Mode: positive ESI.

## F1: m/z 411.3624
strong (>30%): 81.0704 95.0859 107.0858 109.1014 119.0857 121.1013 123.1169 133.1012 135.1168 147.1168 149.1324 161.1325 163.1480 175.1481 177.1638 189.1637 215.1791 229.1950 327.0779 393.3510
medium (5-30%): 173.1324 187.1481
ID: Fragments with one fitting formula: 173.1324 C13H17+, 163.1480 C12H19+, 161.1325 C12H17+, 149.1324 C11H17+, 147.1168 C11H15+, 123.1169 C9H15+, 119.0857 C9H11+, 109.1014 C8H13+, 107.0858 C8H11+, 95.0859 C7H11+, 81.0704 C6H9+. No confident formula. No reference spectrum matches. tR 7.1 min.

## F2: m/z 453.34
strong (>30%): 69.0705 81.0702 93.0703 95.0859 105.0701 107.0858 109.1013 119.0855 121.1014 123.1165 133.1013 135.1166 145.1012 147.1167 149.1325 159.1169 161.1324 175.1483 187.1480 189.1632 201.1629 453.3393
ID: Fragments with one fitting formula: 161.1324 C12H17+, 159.1169 C12H15+, 149.1325 C11H17+, 147.1167 C11H15+, 145.1012 C11H13+, 119.0855 C9H11+, 109.1013 C8H13+, 107.0858 C8H11+, 105.0701 C8H9+, 95.0859 C7H11+, 93.0703 C7H9+, 81.0702 C6H9+. No confident formula. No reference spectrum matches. tR 7.1 min.

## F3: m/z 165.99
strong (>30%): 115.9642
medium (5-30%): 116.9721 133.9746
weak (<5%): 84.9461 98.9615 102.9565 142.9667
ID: Reads as inorganic or metal-containing ion. (p = 0.80). tR 7.2 min.

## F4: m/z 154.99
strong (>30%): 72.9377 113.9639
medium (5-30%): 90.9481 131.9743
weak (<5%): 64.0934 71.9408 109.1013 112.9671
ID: Reads as inorganic or metal-containing ion. (p = 0.80). tR 7.2 min.

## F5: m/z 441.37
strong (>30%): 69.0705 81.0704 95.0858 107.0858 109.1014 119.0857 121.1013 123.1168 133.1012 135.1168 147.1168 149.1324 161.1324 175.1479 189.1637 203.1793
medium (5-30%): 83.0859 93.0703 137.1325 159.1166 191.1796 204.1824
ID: Fragments with one fitting formula: 161.1324 C12H17+, 159.1166 C12H15+, 149.1324 C11H17+, 147.1168 C11H15+, 137.1325 C10H17+, 123.1168 C9H15+, 119.0857 C9H11+, 109.1014 C8H13+, 107.0858 C8H11+, 95.0858 C7H11+, 93.0703 C7H9+, 83.0859 C6H11+, 81.0704 C6H9+, 69.0705 C5H9+. No confident formula. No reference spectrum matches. tR 7.2 min.

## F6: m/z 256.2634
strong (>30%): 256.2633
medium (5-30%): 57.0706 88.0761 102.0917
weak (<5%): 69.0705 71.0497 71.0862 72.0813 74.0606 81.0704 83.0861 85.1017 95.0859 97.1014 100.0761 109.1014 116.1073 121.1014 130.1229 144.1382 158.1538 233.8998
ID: Fragments with one fitting formula: 158.1538 C9H20NO+, 130.1229 C7H16NO+, 116.1073 C6H14NO+, 102.0917 C5H12NO+, 100.0761 C5H10NO+, 97.1014 C7H13+, 88.0761 C4H10NO+, 85.1017 C6H13+, 83.0861 C6H11+, 74.0606 C3H8NO+. No confident formula. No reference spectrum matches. tR 7.2 min.

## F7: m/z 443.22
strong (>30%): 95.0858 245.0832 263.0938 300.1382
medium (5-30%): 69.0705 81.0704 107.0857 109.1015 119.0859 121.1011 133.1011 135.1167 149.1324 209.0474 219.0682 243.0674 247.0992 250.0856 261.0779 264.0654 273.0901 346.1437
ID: Fragments with one fitting formula: 149.1324 C11H17+, 119.0859 C9H11+, 109.1015 C8H13+, 107.0857 C8H11+, 95.0858 C7H11+, 81.0704 C6H9+. No confident formula. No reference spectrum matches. tR 7.2 min.

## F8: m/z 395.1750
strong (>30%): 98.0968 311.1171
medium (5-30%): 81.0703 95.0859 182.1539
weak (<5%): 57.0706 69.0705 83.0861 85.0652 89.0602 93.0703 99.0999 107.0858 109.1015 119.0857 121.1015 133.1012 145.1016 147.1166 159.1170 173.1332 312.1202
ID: Fragments with one fitting formula: 98.0968 C6H12N+, 95.0859 C7H11+, 81.0703 C6H9+. No confident formula. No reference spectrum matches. tR 7.2 min.

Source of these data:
Organism: Euphorbiaceae
Mass spectrometer: Q-Exactive Plus
Preparation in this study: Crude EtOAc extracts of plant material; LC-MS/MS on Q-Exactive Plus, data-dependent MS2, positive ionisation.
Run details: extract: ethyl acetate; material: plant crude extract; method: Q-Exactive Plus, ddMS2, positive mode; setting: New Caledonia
Title: New Caledonian Euphorbiaceae part2
